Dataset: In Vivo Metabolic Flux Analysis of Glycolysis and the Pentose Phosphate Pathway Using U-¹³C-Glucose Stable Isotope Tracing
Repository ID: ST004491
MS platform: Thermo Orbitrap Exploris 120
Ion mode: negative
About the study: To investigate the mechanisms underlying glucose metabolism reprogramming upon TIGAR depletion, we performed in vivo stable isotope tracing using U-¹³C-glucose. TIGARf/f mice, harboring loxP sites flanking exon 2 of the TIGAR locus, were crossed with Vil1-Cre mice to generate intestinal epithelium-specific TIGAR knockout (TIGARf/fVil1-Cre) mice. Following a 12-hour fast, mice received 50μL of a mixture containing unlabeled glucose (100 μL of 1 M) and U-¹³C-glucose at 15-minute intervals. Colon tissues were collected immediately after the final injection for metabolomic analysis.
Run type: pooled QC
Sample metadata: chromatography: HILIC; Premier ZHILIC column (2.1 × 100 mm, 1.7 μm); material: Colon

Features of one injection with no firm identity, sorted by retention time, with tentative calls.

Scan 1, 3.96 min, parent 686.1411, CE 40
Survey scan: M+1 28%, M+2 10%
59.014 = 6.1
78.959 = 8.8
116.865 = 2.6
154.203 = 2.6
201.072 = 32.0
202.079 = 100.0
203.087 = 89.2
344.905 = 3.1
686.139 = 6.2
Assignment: Small ions: 59.014 C2H3O2-. Formula candidates: C28H34NO15P2- (91% of fragment height). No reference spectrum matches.

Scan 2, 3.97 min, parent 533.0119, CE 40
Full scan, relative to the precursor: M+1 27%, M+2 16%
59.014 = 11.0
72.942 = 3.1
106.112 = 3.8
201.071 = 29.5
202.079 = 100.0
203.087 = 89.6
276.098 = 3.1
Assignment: Small ions: 59.014 C2H3O2-. Formula candidates: C22H14O14P- (84% of fragment height). If right, neutral C22H15O14P, [M-H]-. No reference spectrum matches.

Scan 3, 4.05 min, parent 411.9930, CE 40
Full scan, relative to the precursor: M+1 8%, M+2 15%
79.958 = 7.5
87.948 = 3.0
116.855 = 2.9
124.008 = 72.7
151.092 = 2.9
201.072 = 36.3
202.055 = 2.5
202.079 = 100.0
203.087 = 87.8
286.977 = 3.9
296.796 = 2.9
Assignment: Formula candidates: C16H12Cl2N3O4S- (85% of fragment height). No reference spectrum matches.
